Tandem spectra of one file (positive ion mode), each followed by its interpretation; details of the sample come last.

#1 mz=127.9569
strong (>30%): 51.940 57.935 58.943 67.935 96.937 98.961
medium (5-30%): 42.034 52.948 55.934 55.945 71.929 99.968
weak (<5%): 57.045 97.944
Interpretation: Likely inorganic or metal-containing ion. Estimated probability 0.80.

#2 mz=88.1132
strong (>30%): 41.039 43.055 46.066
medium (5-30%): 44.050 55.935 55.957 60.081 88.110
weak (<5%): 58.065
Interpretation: Likely formula C5H13N ([M+H]+, ion C5H14N+). Class: Organonitrogen compounds. Estimated probability 0.89.
Possible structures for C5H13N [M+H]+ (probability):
- N-ethylpropan-1-amine, CCCNCC 16%
- N,N-dimethylpropan-1-amine, CCCN(C)C 8%
- N-ethylpropan-2-amine, CCNC(C)C 4%
- methanidyl-methyl-propan-2-ylazanium, [CH2-][NH+](C)C(C)C 3%
- other 69%
Peak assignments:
- 60.081 C3H10N+ loss of C2H4
- 46.066 C2H8N+ loss of C3H6
- 44.050 C2H6N+ loss of C3H8
- 43.055 C3H7+ loss of C2H7N
- 41.039 C3H5+ loss of C2H9N

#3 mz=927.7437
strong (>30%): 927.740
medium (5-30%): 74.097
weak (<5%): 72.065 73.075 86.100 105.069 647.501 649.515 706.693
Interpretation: The ion is C59H100NaO6+. This ion alone may not settle the call.

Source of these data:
Organism or sample type: Homo sapiens
Mass spectrometer: 6545 Q-TOF LC/MS
Dose: 25 uL injection
Title: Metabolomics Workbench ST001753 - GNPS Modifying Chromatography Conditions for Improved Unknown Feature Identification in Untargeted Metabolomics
